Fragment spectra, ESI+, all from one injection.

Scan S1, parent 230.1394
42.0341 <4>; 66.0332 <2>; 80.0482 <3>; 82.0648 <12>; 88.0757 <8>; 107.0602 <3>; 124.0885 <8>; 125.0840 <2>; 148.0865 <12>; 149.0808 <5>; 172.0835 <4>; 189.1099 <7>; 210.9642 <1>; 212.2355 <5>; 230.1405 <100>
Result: Composition C12H16N5+; not identified further. This scan alone may not settle the call. Elutes at 1096 s.

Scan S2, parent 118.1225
44.0497 <14> = C2H6N+; 45.0336 <5> = C2H5O+; 58.0655 <80> = C3H8N+; 59.0734 <100>; 72.0808 <13> = C4H10N+; 74.0959 <5> = C4H12N+; 91.0537 <15>; 100.1110 <13> = C6H14N+; 118.1223 <6> = C6H16NO+ precursor
Result: Likely N,N-Diethylethanolamine, CCN(CC)CCO (C6H15NO, [M+H]+). Likely class: Organonitrogen compounds. Elutes at 1201 s.
Ranked candidates for C6H15NO [M+H]+: N,N-Diethylethanolamine, CCN(CC)CCO 0.80; something else 0.20

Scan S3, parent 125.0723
41.0380 <3>; 42.0342 <100> = C2H4N+; 43.0356 <6>; 59.0595 <5> = C2H7N2+; 67.0171 <6> = C4H3O+; 84.0437 <29> = C4H6NO+; 95.0612 <2>; 125.0700 <15> = C6H9N2O+ precursor
Result: Ion C6H9N2O+, likely [M+H]+ of C6H8N2O; structure open. Elutes at 1199 s.
Ranked candidates for C6H8N2O [M+H]+: 2,4-dimethyl-1H-pyrimidin-6-one, Cc1cc(=O)[nH]c(C)n1 0.07; 2,5-dimethyl-5H-pyrimidin-4-one, CC1=NC(=O)C(C)C=N1 0.07; 5-methyl-7,7a-dihydroimidazo[5,1-b][1,3]oxazole, CC1=NCC2OC=CN12 0.06; 7-methyl-1,4-dihydro-1,4-diazepin-5-one, CC1=CC(=O)NC=CN1 0.05; something else 0.75

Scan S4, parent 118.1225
44.0500 <20> = C2H6N+; 45.0344 <15>; 58.0654 <97> = C3H8N+; 59.0731 <100>; 72.0806 <20> = C4H10N+; 74.0976 <7>; 100.1122 <19> = C6H14N+; 118.1222 <13> = C6H16NO+ precursor
Result: Likely N,N-Diethylethanolamine, CCN(CC)CCO (C6H15NO, [M+H]+). Likely class: Organonitrogen compounds. Elutes at 1093 s.
Ranked candidates for C6H15NO [M+H]+: N,N-Diethylethanolamine, CCN(CC)CCO 0.80; something else 0.20

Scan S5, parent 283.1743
43.0540 <2>; 45.0342 <100> = C2H5O+; 81.0722 <4>; 89.0603 <62> = C4H9O2+; 133.0849 <19> = C6H13O3+; 177.0865 <24>; 221.0745 <4>; 224.1640 <9>; 224.2304 <4>; 256.0889 <3>; 266.1033 <8>
Result: Tentatively Hexaethylene glycol, OCCOCCOCCOCCOCCOCCO (C12H26O7, [M+H]+). Likely class: Organooxygen compounds. Elutes at 1181 s.
Ranked candidates for C12H26O7 [M+H]+: Hexaethylene glycol, OCCOCCOCCOCCOCCOCCO 0.69; something else 0.31

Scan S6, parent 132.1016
42.0352 <19>; 44.0487 <15> = C2H6N+; 45.0343 <16> = C2H5O+; 62.9295 <100>; 69.0707 <33> = C5H9+; 70.0636 <5>; 72.0811 <12> = C4H10N+; 86.0967 <52> = C5H12N+; 87.0461 <5>; 88.0775 <4>; 103.9544 <4>
Result: Ion C6H14NO2+, likely [M+H]+ of C6H13NO2; structure open. Likely class: Carboxylic acids and derivatives. Elutes at 1157 s.
Ranked candidates for C6H13NO2 [M+H]+: Isoleucine, CCC(C)C(N)C(=O)O 0.15; Leucine, CC(C)CC(N)C(=O)O 0.06; something else 0.79

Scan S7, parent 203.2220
78.9837 <6>; 84.0811 <86> = C5H10N+; 112.1123 <100>; 129.1391 <29> = C7H17N2+
Result: Composition C10H27N4+; not identified further. Likely class: Organonitrogen compounds. Elutes at 1104 s.

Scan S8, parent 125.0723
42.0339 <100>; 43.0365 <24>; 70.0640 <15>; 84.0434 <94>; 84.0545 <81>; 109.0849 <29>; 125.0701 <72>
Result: By mass alone: 42.0339 C2H4N+. Elutes at 1119 s.

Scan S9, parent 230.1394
41.0390 <5> = C3H5+; 42.0341 <17> = C2H4N+; 42.0578 <1>; 44.0511 <5>; 56.0570 <3>; 57.0712 <2>; 81.0710 <5>; 107.0598 <2> = C6H7N2+; 124.0870 <15> = C6H10N3+; 126.8557 <2>; 148.0865 <12> = C8H10N3+; 156.0755 <1>; 172.0835 <9>; 172.1410 <1>; 174.0245 <1>; 189.1133 <3> = C10H13N4+; 194.1507 <2>; 230.1397 <100> = C12H16N5+ precursor
Result: Composition C12H16N5+; not identified further. Likely class: Diazines. This scan alone may not settle the call. Elutes at 1129 s.

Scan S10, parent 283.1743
45.0339 <100> = C2H5O+; 89.0593 <41> = C4H9O2+; 133.0843 <10>; 150.0801 <15>; 177.0861 <21>; 177.1106 <10>; 238.2155 <3>
Result: Tentatively Hexaethylene glycol, OCCOCCOCCOCCOCCOCCO (C12H26O7, [M+H]+). Likely class: Organooxygen compounds. This scan alone may not settle the call. Elutes at 1148 s.
Ranked candidates for C12H26O7 [M+H]+: Hexaethylene glycol, OCCOCCOCCOCCOCCOCCO 0.68; something else 0.32

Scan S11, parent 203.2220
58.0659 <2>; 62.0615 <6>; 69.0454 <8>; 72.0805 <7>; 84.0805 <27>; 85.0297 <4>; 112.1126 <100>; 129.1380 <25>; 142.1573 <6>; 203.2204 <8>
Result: Composition C10H27N4+; not identified further. Some main peaks are unassigned, so the spectrum may be mixed. Elutes at 1138 s.

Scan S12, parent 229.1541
57.0344 <3>; 58.0648 <14> = C3H8N+; 59.0743 <10>; 70.0649 <35> = C4H8N+; 83.0841 <18>; 96.0807 <7> = C6H10N+; 114.0550 <8> = C5H8NO2+; 116.0733 <6>; 124.0705 <5>; 124.0857 <10>; 142.0866 <100> = C7H12NO2+; 142.1309 <3>; 143.0867 <10>; 150.0665 <15> = C9H10O2+•; 183.0721 <5>; 189.1116 <11>; 211.0904 <4>; 229.1528 <93> = C11H21N2O3+ precursor
Result: Composition C11H21N2O3+; not identified further. Likely class: Carboxylic acids and derivatives. This scan alone may not settle the call. Elutes at 1170 s.
Ranked candidates for C11H20N2O3 [M]+: Tmap, CC(C(=O)N1CCCC1C(=O)[O-])[N+](C)(C)C 0.30; something else 0.70

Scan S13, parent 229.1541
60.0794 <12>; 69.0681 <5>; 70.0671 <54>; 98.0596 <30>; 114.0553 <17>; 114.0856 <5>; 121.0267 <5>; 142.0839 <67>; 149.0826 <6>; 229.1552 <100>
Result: Composition C11H21N2O3+; not identified further. This scan alone may not settle the call. Elutes at 1133 s.

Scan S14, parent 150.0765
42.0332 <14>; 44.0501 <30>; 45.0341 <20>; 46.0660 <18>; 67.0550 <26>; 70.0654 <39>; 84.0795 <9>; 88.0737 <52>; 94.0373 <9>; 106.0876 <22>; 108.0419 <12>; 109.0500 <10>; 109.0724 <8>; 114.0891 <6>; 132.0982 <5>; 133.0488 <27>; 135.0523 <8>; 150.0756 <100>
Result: Best ion formula, uncertain: C5H12NO4+. Elutes at 1164 s.

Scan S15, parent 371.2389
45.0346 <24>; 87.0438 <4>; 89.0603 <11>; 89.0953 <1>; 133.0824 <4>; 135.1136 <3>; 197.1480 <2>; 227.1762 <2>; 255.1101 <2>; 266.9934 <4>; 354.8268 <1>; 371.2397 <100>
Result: By mass alone: 89.0603 C4H9O2+, 87.0438 C4H7O2+. Elutes at 1122 s.

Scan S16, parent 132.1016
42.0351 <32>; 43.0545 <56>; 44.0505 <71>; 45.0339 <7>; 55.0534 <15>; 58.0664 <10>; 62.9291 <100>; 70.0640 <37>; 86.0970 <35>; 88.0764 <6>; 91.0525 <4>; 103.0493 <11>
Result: Composition C6H14NO2+; not identified further. This scan alone may not settle the call. Elutes at 1111 s.

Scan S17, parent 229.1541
57.0707 <3> = C4H9+; 58.0658 <8> = C3H8N+; 60.0794 <6>; 68.0503 <4> = C4H6N+; 70.0651 <59> = C4H8N+; 97.0999 <9>; 114.0535 <8>; 124.0849 <15>; 142.0854 <42> = C7H12NO2+; 170.0799 <3> = C8H12NO3+; 229.1528 <100> = C11H21N2O3+ precursor
Result: Tentatively Tmap, CC(C(=O)N1CCCC1C(=O)[O-])[N+](C)(C)C (C11H21N2O3, [M]+). Likely class: Carboxylic acids and derivatives. Elutes at 1205 s.
Ranked candidates for C11H20N2O3 [M]+: Tmap, CC(C(=O)N1CCCC1C(=O)[O-])[N+](C)(C)C 0.68; something else 0.32

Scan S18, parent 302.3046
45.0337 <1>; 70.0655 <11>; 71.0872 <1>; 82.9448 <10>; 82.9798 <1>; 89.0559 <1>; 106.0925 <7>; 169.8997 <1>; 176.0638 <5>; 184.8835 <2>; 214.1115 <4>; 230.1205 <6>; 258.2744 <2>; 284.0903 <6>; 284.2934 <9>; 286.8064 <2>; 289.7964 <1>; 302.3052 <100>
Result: Composition C18H40NO2+; not identified further. Elutes at 1100 s.

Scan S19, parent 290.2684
45.0339 <6> = C2H5O+; 56.0492 <7> = C3H6N+; 57.0698 <4>; 58.0642 <13> = C3H8N+; 68.0476 <9>; 71.0852 <4> = C5H11+; 74.0610 <9>; 88.0743 <10>; 118.0841 <4>; 121.1024 <4>; 122.0814 <17> = C4H12NO3+; 124.0749 <4>; 242.2468 <93> = C15H32NO+; 243.2538 <5>; 272.2521 <9>; 290.2697 <100> = C16H36NO3+ precursor
Result: [M+H]+ of C16H35NO3; a weak lead is N,N-bis(2-hydroxyethyl)dodecan-1-amine oxide, CCCCCCCCCCCC[N+]([O-])(CCO)CCO or something close to it. Likely class: Organonitrogen compounds. Elutes at 1142 s.
Ranked candidates for C16H35NO3 [M+H]+: N,N-bis(2-hydroxyethyl)dodecan-1-amine oxide, CCCCCCCCCCCC[N+]([O-])(CCO)CCO 0.30; something else 0.70

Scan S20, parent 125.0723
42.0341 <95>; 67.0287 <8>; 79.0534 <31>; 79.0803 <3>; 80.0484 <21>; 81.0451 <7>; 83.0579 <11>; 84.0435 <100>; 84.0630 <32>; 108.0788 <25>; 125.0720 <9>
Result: By mass alone: 81.0451 C4H5N2+, 67.0287 C3H3N2+, 42.0341 C2H4N+. Elutes at 1151 s.

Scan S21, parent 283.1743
45.0340 <100> = C2H5O+; 61.0397 <4>; 71.0862 <5> = C5H11+; 89.0594 <48> = C4H9O2+; 109.1008 <4> = C8H13+; 133.0852 <6> = C6H13O3+; 177.0898 <11>; 177.1634 <3>; 178.0764 <4>; 183.9895 <3>; 233.0883 <4>; 267.1515 <7>
Result: Tentatively Hexaethylene glycol, OCCOCCOCCOCCOCCOCCO (C12H26O7, [M+H]+). Likely class: Organooxygen compounds. Elutes at 1117 s.
Ranked candidates for C12H26O7 [M+H]+: Hexaethylene glycol, OCCOCCOCCOCCOCCOCCO 0.68; something else 0.32

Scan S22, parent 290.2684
41.0387 <5> = C3H5+; 43.0553 <12>; 56.0487 <8> = C3H6N+; 57.0688 <13> = C4H9+; 58.0650 <26> = C3H8N+; 68.0497 <4>; 71.0871 <3>; 74.0604 <10> = C3H8NO+; 86.0578 <7>; 88.0750 <11> = C4H10NO+; 118.0867 <11> = C5H12NO2+; 122.0821 <21>; 175.0416 <2>; 212.2350 <5>; 216.9809 <5>; 242.2467 <100> = C15H32NO+; 290.2698 <100> = C16H36NO3+ precursor
Result: [M+H]+ of C16H35NO3; a weak lead is N,N-bis(2-hydroxyethyl)dodecan-1-amine oxide, CCCCCCCCCCCC[N+]([O-])(CCO)CCO or something close to it. Likely class: Organonitrogen compounds. Elutes at 1109 s.
Ranked candidates for C16H35NO3 [M+H]+: N,N-bis(2-hydroxyethyl)dodecan-1-amine oxide, CCCCCCCCCCCC[N+]([O-])(CCO)CCO 0.30; something else 0.70

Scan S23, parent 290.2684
43.0548 <6> = C3H7+; 56.0496 <11> = C3H6N+; 57.0690 <7> = C4H9+; 58.0644 <8> = C3H8N+; 74.0596 <5> = C3H8NO+; 86.0629 <4>; 118.0841 <3>; 122.0818 <18> = C4H12NO3+; 152.0657 <3>; 210.2204 <7> = C14H28N+; 217.0751 <3>; 242.2467 <79> = C15H32NO+; 243.2486 <7>; 246.1264 <4>; 246.2454 <3>; 272.2586 <17> = C16H34NO2+; 290.2682 <100> = C16H36NO3+ precursor
Result: [M+H]+ of C16H35NO3; a weak lead is N,N-bis(2-hydroxyethyl)dodecan-1-amine oxide, CCCCCCCCCCCC[N+]([O-])(CCO)CCO or something close to it. Likely class: Organonitrogen compounds. Elutes at 1174 s.
Ranked candidates for C16H35NO3 [M+H]+: N,N-bis(2-hydroxyethyl)dodecan-1-amine oxide, CCCCCCCCCCCC[N+]([O-])(CCO)CCO 0.38; something else 0.62

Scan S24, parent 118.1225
44.0500 <21> = C2H6N+; 45.0337 <12> = C2H5O+; 46.0648 <2>; 58.0655 <64> = C3H8N+; 59.0735 <100>; 72.0812 <18> = C4H10N+; 74.0611 <4>; 74.0964 <7> = C4H12N+; 100.1113 <6> = C6H14N+; 118.1219 <3> = C6H16NO+ precursor
Result: Likely N,N-Diethylethanolamine, CCN(CC)CCO (C6H15NO, [M+H]+). Likely class: Organonitrogen compounds. Elutes at 1126 s.
Ranked candidates for C6H15NO [M+H]+: N,N-Diethylethanolamine, CCN(CC)CCO 0.80; something else 0.20

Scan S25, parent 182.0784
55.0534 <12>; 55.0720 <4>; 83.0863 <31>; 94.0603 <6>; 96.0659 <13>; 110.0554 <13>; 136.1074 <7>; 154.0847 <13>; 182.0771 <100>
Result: Best ion formula, uncertain: C7H13NNaO3+. This scan alone may not settle the call. Elutes at 1114 s.

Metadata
Sample origin: Homo sapiens
Acquired on: 6545 Q-TOF LC/MS
Dose: 2 uL injection
Project: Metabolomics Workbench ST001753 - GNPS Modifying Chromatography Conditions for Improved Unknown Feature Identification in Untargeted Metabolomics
Keywords: GNPS
Accession: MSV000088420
